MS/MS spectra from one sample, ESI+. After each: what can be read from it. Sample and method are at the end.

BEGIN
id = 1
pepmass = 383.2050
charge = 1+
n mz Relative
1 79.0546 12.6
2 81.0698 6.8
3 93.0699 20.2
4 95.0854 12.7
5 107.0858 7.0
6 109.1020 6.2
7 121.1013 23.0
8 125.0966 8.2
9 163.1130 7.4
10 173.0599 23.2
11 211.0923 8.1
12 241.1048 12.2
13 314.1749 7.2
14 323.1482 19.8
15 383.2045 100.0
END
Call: Best ion formula, uncertain: C18H32NaO7+. This spectrum alone may not be enough to confirm it. Retention time: 4.2 min.
Candidates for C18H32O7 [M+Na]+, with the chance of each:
  0.43 Tributyl citrate, CCCCOC(=O)CC(O)(CC(=O)OCCCC)C(=O)OCCCC
  0.57 not listed
Assigned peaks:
  79.0546: C6H7+
  81.0698: C6H9+
  93.0699: C7H9+
  95.0854: C7H11+
  107.0858: C8H11+
  109.1020: C8H13+
  121.1013: C9H13+
  125.0966: C8H13O+
  173.0599: C11H9O2+
  241.1048: C10H18NaO5+
  383.2045: C18H32NaO7+ precursor

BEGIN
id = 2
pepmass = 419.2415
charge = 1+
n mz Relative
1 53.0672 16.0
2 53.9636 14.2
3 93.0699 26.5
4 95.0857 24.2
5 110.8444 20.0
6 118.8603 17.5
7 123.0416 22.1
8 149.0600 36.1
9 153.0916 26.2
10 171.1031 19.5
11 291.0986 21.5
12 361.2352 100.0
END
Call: Best ion formula, uncertain: C22H36NaO6+. A better scan would help confirm this. Retention time: 4.2 min.
Assigned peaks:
  93.0699: C7H9+
  95.0857: C7H11+
  123.0416: C5H8NaO2+
  149.0600: C9H9O2+
  153.0916: C9H13O2+
  361.2352: C20H34NaO4+ loss of C2H2O2

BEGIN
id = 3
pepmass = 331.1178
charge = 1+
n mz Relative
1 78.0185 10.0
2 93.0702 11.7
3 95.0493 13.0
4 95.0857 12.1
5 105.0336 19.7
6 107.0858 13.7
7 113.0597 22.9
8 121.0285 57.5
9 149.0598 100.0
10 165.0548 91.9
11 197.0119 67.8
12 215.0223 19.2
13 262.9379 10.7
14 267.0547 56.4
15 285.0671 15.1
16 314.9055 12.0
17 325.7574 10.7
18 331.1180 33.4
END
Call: C18H19O6+; most likely C18H18O6 as [M+H]+. No structure assigned. Retention time: 4.2 min.
Candidates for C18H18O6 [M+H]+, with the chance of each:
  0.09 O=C(OCCOCCOC(=O)c1ccc(O)cc1)c1ccccc1 (in silico)
  0.08 O=C(OCCOCCOC(=O)c1ccccc1O)c1ccccc1 (in silico)
  0.83 not listed
Assigned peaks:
  93.0702: C7H9+
  95.0493: C6H7O+
  95.0857: C7H11+
  105.0336: C7H5O+
  107.0858: C8H11+
  113.0597: C6H9O2+
  121.0285: C7H5O2+
  149.0598: C9H9O2+
  165.0548: C9H9O3+
  331.1180: C18H19O6+ precursor

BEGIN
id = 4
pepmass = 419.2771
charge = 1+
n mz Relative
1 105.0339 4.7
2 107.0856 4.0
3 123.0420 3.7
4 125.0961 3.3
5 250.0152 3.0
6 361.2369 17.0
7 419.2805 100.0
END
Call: Small ions: 125.0961 C8H13O+, 107.0856 C8H11+. Formula candidates: C23H40NaO5+ 0.14. Retention time: 4.2 min.

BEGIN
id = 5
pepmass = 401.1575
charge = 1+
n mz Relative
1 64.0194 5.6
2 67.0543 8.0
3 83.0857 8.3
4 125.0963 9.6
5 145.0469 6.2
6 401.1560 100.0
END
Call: Best ion formula, uncertain: C20H26NaO7+. Retention time: 4.2 min.
Assigned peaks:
  67.0543: C5H7+
  83.0857: C6H11+
  125.0963: C8H13O+
  145.0469: C4H10NaO4+
  401.1560: C20H26NaO7+ precursor

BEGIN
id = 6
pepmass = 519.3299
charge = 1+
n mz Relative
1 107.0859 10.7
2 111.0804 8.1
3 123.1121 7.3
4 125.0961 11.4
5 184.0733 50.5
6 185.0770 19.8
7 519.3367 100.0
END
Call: Small ions: 125.0961 C8H13O+, 111.0804 C7H11O+, 107.0859 C8H11+. Retention time: 4.2 min.

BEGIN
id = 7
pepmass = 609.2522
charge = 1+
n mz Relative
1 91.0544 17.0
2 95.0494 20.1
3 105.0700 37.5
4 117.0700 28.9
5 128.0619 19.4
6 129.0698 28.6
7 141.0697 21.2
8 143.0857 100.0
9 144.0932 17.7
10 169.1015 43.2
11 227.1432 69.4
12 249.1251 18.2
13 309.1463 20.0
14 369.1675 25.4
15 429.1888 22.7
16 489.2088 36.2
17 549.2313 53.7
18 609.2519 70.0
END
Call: C28H42NaO13+; most likely C28H42O13 as [M+Na]+. No structure assigned. Retention time: 4.3 min.
Assigned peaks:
  91.0544: C7H7+
  95.0494: C6H7O+
  105.0700: C8H9+
  117.0700: C9H9+
  128.0619: C10H8+•
  129.0698: C10H9+
  141.0697: C11H9+
  143.0857: C11H11+
  144.0932: C11H12+•
  169.1015: C13H13+
  227.1432: C16H19O+
  249.1251: C16H18NaO+
  309.1463: C18H22NaO3+
  369.1675: C20H26NaO5+
  429.1888: C22H30NaO7+
  489.2088: C24H34NaO9+
  549.2313: C26H38NaO11+ loss of C2H4O2
  609.2519: C28H42NaO13+ precursor

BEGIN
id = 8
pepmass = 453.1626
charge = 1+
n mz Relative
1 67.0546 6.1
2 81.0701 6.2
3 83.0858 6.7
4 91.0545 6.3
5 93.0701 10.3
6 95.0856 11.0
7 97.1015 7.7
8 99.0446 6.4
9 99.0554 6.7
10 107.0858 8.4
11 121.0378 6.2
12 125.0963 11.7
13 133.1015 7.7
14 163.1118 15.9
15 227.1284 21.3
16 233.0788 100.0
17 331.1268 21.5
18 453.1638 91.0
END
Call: Best ion formula, uncertain: C22H26N2NaO7+. Retention time: 4.3 min.
Assigned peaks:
  67.0546: C5H7+
  81.0701: C6H9+
  83.0858: C6H11+
  91.0545: C7H7+
  93.0701: C7H9+
  95.0856: C7H11+
  97.1015: C7H13+
  99.0446: C5H7O2+
  99.0554: C4H7N2O+
  107.0858: C8H11+
  121.0378: C4H6N2NaO+
  125.0963: C8H13O+
  133.1015: C10H13+
  163.1118: C11H15O+
  227.1284: C12H19O4+
  233.0788: C11H14NaO4+
  331.1268: C15H20N2NaO5+
  453.1638: C22H26N2NaO7+ precursor

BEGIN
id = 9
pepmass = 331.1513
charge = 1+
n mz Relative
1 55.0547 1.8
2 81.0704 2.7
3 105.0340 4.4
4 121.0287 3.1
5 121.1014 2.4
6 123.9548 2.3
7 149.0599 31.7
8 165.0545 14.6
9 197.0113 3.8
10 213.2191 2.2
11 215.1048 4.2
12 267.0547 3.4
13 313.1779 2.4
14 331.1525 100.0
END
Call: Best ion formula, uncertain: C17H24NaO5+. A better scan would help confirm this. Retention time: 4.3 min.
Assigned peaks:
  55.0547: C4H7+
  81.0704: C6H9+
  105.0340: C7H5O+
  121.0287: C7H5O2+
  121.1014: C9H13+
  149.0599: C9H9O2+
  165.0545: C9H9O3+
  215.1048: C12H16NaO2+
  331.1525: C17H24NaO5+ precursor

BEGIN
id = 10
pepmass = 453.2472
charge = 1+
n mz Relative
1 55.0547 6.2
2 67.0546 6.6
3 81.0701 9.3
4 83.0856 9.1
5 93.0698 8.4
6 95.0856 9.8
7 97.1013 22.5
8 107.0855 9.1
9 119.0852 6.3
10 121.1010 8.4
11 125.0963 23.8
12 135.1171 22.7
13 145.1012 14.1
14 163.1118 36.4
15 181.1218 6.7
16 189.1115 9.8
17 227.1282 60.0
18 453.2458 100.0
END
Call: Possibly a dimer of the ion at 227.1282. Small ions: 163.1118 C11H15O+, 145.1012 C11H13+, 135.1171 C10H15+, 125.0963 C8H13O+, 121.1010 C9H13+, 119.0852 C9H11+, 107.0855 C8H11+, 97.1013 C7H13+, 95.0856 C7H11+, 93.0698 C7H9+, 83.0856 C6H11+, 81.0701 C6H9+, 67.0546 C5H7+, 55.0547 C4H7+. Formula candidates: C24H37O8+ 0.23. Retention time: 4.3 min.

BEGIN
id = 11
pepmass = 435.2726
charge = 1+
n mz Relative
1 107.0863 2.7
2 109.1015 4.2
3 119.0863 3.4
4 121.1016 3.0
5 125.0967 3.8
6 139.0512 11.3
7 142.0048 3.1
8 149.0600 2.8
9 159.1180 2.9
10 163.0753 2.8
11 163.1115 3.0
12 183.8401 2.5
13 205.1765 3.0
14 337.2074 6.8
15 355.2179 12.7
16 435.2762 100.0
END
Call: Small ions: 163.1115 C11H15O+, 125.0967 C8H13O+, 121.1016 C9H13+, 109.1015 C8H13+. Retention time: 4.3 min.

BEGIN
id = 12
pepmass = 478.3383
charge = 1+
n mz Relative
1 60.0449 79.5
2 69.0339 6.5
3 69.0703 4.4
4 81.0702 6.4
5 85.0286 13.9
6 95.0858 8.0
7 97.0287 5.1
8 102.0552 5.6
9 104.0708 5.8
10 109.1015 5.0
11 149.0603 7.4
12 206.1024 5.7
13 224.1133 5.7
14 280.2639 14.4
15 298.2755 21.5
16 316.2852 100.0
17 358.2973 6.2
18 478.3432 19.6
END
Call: Tentatively the lipid HexCer 18:0;O2 (C24H47NO8, [M+H]+). Retention time: 4.4 min.
Assigned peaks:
  60.0449: C2H6NO+
  69.0339: C4H5O+
  69.0703: C5H9+
  81.0702: C6H9+
  85.0286: C4H5O2+
  95.0858: C7H11+
  97.0287: C5H5O2+
  102.0552: C4H8NO2+
  104.0708: C4H10NO2+
  109.1015: C8H13+
  149.0603: C9H9O2+
  206.1024: C8H16NO5+
  224.1133: C8H18NO6+
  280.2639: C18H34NO+
  298.2755: C18H36NO2+
  316.2852: C18H38NO3+
  478.3432: C24H48NO8+ precursor

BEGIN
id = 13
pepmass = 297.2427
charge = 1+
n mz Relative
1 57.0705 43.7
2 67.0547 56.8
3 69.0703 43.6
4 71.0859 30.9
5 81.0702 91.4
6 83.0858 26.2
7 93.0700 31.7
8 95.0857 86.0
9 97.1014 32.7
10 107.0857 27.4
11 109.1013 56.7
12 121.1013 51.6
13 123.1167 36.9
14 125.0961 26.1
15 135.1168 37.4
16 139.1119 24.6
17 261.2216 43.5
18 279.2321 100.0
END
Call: Tentatively the lipid FA 18:1;O2 (C18H34O4, [M+H-H2O]+). Retention time: 4.4 min.
Assigned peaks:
  57.0705: C4H9+
  67.0547: C5H7+
  69.0703: C5H9+
  71.0859: C5H11+
  81.0702: C6H9+
  83.0858: C6H11+
  93.0700: C7H9+
  95.0857: C7H11+
  97.1014: C7H13+
  107.0857: C8H11+
  109.1013: C8H13+
  121.1013: C9H13+
  123.1167: C9H15+
  125.0961: C8H13O+
  135.1168: C10H15+
  139.1119: C9H15O+
  261.2216: C18H29O+ loss of 2 H2O
  279.2321: C18H31O2+ loss of H2O

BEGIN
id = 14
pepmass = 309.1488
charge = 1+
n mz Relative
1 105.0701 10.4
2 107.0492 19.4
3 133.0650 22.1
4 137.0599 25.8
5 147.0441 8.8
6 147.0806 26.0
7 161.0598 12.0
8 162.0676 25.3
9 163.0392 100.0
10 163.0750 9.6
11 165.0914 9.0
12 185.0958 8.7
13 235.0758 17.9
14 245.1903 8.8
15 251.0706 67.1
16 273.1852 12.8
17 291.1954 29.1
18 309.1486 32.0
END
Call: Best ion formula, uncertain: C20H21O3+. Retention time: 4.4 min.
Assigned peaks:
  105.0701: C8H9+
  107.0492: C7H7O+
  133.0650: C9H9O+
  137.0599: C8H9O2+
  147.0441: C9H7O2+
  147.0806: C10H11O+
  161.0598: C10H9O2+
  162.0676: C10H10O2+•
  163.0392: C9H7O3+
  163.0750: C10H11O2+
  165.0914: C10H13O2+
  185.0958: C13H13O+
  235.0758: C16H11O2+ loss of C4H10O
  251.0706: C16H11O3+ loss of C4H10
  309.1486: C20H21O3+ precursor

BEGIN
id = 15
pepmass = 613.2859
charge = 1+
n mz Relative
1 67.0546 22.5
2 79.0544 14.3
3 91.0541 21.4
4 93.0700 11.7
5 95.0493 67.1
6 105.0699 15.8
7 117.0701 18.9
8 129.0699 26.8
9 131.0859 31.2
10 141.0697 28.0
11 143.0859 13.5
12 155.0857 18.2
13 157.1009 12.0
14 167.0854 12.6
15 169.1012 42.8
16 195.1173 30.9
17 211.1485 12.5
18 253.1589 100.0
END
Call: Formula candidates: C30H45O13+ 0.86. If right, neutral C30H44O13, [M+H]+. Under C30H45O13+: peaks explained: 253.1589 C18H21O+, 211.1485 C16H19+, 195.1173 C15H15+, 169.1012 C13H13+, 167.0854 C13H11+, 157.1009 C12H13+, 155.0857 C12H11+, 143.0859 C11H11+, 141.0697 C11H9+, 131.0859 C10H11+, 129.0699 C10H9+, 117.0701 C9H9+, 105.0699 C8H9+, 95.0493 C6H7O+, 93.0700 C7H9+, 91.0541 C7H7+, 79.0544 C6H7+, 67.0546 C5H7+. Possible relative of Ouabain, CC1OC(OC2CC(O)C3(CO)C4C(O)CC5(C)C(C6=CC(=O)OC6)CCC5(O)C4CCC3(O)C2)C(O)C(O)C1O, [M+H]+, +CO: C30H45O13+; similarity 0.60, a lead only. Retention time: 4.4 min.

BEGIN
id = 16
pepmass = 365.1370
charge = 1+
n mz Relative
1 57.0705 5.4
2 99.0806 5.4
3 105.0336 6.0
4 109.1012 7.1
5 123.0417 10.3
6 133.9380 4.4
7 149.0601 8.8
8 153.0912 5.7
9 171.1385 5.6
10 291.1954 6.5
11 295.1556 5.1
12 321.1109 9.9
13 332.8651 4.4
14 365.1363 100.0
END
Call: Best ion formula, uncertain: C20H22NaO5+. A better scan would help confirm this. Retention time: 4.4 min.
Assigned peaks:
  57.0705: C4H9+
  99.0806: C6H11O+
  105.0336: C7H5O+
  109.1012: C8H13+
  123.0417: C5H8NaO2+
  149.0601: C9H9O2+
  153.0912: C9H13O2+
  321.1109: C18H18NaO4+ loss of C2H4O
  365.1363: C20H22NaO5+ precursor

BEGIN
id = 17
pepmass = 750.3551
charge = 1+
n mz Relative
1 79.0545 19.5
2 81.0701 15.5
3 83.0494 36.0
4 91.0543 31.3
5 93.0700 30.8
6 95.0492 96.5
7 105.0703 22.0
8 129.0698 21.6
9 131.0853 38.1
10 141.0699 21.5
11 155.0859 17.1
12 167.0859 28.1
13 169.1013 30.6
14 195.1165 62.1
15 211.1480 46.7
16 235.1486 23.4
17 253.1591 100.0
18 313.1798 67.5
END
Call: C34H56NO17+; most likely C34H52O17 as [M+NH4]+. No structure assigned. Retention time: 4.4 min.
Assigned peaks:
  79.0545: C6H7+
  81.0701: C6H9+
  83.0494: C5H7O+
  91.0543: C7H7+
  93.0700: C7H9+
  95.0492: C6H7O+
  105.0703: C8H9+
  129.0698: C10H9+
  131.0853: C10H11+
  141.0699: C11H9+
  155.0859: C12H11+
  167.0859: C13H11+
  169.1013: C13H13+
  195.1165: C15H15+
  211.1480: C16H19+
  235.1486: C18H19+
  253.1591: C18H21O+
  313.1798: C20H25O3+

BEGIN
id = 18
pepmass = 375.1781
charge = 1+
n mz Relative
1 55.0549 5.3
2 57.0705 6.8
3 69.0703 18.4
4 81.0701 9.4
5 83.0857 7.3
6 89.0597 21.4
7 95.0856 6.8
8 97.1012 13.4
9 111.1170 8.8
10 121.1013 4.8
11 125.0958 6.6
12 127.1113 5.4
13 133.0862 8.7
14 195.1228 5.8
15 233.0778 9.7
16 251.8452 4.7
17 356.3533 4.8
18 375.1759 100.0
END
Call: Small ions: 133.0862 C6H13O3+, 125.0958 C8H13O+, 121.1013 C9H13+, 111.1170 C8H15+, 97.1012 C7H13+, 95.0856 C7H11+, 89.0597 C4H9O2+, 83.0857 C6H11+, 81.0701 C6H9+, 69.0703 C5H9+. Formula candidates: C19H28NaO6+ 0.16. Retention time: 4.4 min.

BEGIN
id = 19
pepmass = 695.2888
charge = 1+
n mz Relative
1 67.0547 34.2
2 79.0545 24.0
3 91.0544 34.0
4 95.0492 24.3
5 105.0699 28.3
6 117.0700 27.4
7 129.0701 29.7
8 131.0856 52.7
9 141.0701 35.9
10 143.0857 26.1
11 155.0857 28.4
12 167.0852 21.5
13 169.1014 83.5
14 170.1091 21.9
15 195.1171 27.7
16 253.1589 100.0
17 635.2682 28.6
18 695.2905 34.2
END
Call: C32H48NaO15+; most likely C32H48O15 as [M+Na]+. No structure assigned. This ion alone may not settle the call. Retention time: 4.4 min.
Assigned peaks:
  67.0547: C5H7+
  79.0545: C6H7+
  91.0544: C7H7+
  95.0492: C6H7O+
  105.0699: C8H9+
  117.0700: C9H9+
  129.0701: C10H9+
  131.0856: C10H11+
  141.0701: C11H9+
  143.0857: C11H11+
  155.0857: C12H11+
  167.0852: C13H11+
  169.1014: C13H13+
  170.1091: C13H14+•
  195.1171: C15H15+
  253.1589: C18H21O+
  635.2682: C30H44NaO13+ loss of C2H4O2
  695.2905: C32H48NaO15+ precursor

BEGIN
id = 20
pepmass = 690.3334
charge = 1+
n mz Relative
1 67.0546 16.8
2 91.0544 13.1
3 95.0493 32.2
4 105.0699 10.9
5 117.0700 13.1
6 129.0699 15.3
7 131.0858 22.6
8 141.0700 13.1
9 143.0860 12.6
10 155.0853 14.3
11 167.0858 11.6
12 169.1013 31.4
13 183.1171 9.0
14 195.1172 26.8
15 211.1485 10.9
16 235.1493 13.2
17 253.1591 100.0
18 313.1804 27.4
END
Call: C32H52NO15+; most likely C32H48O15 as [M+NH4]+. No structure assigned. Retention time: 4.4 min.
Assigned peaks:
  67.0546: C5H7+
  91.0544: C7H7+
  95.0493: C6H7O+
  105.0699: C8H9+
  117.0700: C9H9+
  129.0699: C10H9+
  131.0858: C10H11+
  141.0700: C11H9+
  143.0860: C11H11+
  155.0853: C12H11+
  167.0858: C13H11+
  169.1013: C13H13+
  183.1171: C14H15+
  195.1172: C15H15+
  211.1485: C16H19+
  235.1493: C18H19+
  253.1591: C18H21O+
  313.1804: C20H25O3+

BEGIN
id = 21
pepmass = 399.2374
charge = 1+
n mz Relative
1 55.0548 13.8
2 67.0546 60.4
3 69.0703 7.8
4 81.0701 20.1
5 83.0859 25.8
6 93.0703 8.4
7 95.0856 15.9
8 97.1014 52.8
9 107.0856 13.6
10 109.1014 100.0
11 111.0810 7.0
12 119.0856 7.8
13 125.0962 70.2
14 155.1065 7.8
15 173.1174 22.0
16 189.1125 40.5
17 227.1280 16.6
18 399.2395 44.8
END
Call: C21H35O7+; most likely C21H34O7 as [M+H]+. No structure assigned. Retention time: 4.4 min.
Assigned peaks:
  55.0548: C4H7+
  67.0546: C5H7+
  69.0703: C5H9+
  81.0701: C6H9+
  83.0859: C6H11+
  93.0703: C7H9+
  95.0856: C7H11+
  97.1014: C7H13+
  107.0856: C8H11+
  109.1014: C8H13+
  111.0810: C7H11O+
  119.0856: C9H11+
  125.0962: C8H13O+
  155.1065: C9H15O2+
  173.1174: C9H17O3+
  189.1125: C9H17O4+
  227.1280: C12H19O4+
  399.2395: C21H35O7+ precursor

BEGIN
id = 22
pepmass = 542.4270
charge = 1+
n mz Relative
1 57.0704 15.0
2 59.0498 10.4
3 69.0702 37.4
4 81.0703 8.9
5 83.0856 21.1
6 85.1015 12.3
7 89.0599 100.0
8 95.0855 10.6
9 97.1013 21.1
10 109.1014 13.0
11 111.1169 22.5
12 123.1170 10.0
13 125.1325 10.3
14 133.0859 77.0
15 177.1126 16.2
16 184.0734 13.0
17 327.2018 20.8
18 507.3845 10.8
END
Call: C27H60NO9+; most likely C27H56O9 as [M+NH4]+. No structure assigned. Class: Organooxygen compounds. Retention time: 4.4 min.
Candidates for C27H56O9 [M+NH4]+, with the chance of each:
  0.09 CCCCCCCCCCCC(O)COCCOCCOCCOCCOCCOCCOCCO (in silico)
  0.05 CCCCCCCCCCCCOCOCCOCCOCCOCCOCCOCCOCCO
  0.86 not listed
Assigned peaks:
  57.0704: C4H9+
  59.0498: C3H7O+
  69.0702: C5H9+
  81.0703: C6H9+
  83.0856: C6H11+
  85.1015: C6H13+
  89.0599: C4H9O2+
  95.0855: C7H11+
  97.1013: C7H13+
  109.1014: C8H13+
  111.1169: C8H15+
  123.1170: C9H15+
  125.1325: C9H17+
  133.0859: C6H13O3+
  177.1126: C8H17O4+
  184.0734: C9H12O4+•
  327.2018: C14H31O8+

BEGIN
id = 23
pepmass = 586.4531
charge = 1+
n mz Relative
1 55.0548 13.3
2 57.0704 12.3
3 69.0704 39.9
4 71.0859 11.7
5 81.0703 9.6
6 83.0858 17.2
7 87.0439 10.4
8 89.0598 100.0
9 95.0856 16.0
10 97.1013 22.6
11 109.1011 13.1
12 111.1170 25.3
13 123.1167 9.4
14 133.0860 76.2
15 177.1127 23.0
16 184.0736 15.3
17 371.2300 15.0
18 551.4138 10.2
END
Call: Tentatively CCCCCCCCCCCOCCOCCOCCOCCOCCOCCOCCOCCOCCO or a related isomer (C29H60O10, [M+NH4]+). Retention time: 4.5 min.
Candidates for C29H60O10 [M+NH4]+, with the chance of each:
  0.11 CCCCCCCCCCCC(O)COCCOCCOCCOCCOCCOCCOCCOCCO (in silico)
  0.05 CCCCCCCCCCCOCCOCCOCCOCCOCCOCCOCCOCCOCCO
  0.84 not listed
Assigned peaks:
  55.0548: C4H7+
  57.0704: C4H9+
  69.0704: C5H9+
  71.0859: C5H11+
  81.0703: C6H9+
  83.0858: C6H11+
  87.0439: C4H7O2+
  89.0598: C4H9O2+
  95.0856: C7H11+
  97.1013: C7H13+
  109.1011: C8H13+
  111.1170: C8H15+
  123.1167: C9H15+
  133.0860: C6H13O3+
  177.1127: C8H17O4+
  184.0736: C9H12O4+•

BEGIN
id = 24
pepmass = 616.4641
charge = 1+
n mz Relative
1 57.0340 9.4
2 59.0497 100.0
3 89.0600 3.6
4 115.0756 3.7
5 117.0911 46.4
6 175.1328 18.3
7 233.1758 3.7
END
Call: Likely PPG (10), CC(O)COC(C)COC(C)COC(C)COC(C)COC(C)COC(C)COC(C)COC(C)COC(C)CO (C30H62O11, [M+NH4]+). Class: Organooxygen compounds. Retention time: 4.5 min.
Candidates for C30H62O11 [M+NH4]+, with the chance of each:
  0.81 PPG (10), CC(O)COC(C)COC(C)COC(C)COC(C)COC(C)COC(C)COC(C)COC(C)COC(C)CO
  0.06 CC(O)COC(C)COC(C)COC(C)COC(C)COCC(C)OCC(C)OCC(C)OCC(C)OCC(C)O
  0.13 not listed
Assigned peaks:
  57.0340: C3H5O+
  59.0497: C3H7O+
  117.0911: C6H13O2+
  175.1328: C9H19O3+

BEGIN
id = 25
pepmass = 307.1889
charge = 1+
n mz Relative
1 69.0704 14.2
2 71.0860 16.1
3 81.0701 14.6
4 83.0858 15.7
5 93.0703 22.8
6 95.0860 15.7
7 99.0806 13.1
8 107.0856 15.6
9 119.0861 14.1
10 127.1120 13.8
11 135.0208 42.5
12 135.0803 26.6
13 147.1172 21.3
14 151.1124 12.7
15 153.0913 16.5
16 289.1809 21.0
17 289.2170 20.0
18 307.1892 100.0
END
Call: Small ions: 153.0913 C9H13O2+, 151.1124 C10H15O+, 147.1172 C11H15+, 135.0803 C9H11O+, 127.1120 C8H15O+, 107.0856 C8H11+, 99.0806 C6H11O+, 95.0860 C7H11+, 93.0703 C7H9+, 83.0858 C6H11+, 81.0701 C6H9+, 71.0860 C5H11+, 69.0704 C5H9+. Retention time: 4.5 min.

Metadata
Sample origin: Homo sapiens
Acquired on: Q Exactive
Preparation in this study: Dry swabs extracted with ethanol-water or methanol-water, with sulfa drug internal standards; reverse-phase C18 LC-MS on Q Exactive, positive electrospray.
Extract: ethanol-water (1:1)
Method: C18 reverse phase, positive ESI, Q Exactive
Treatment: bacteriophage therapy with antibiotics
Time: day 34
Clinical group: Staphylococcus aureus device infection
Material: skin swab
Project: Bacteriophage
Accession: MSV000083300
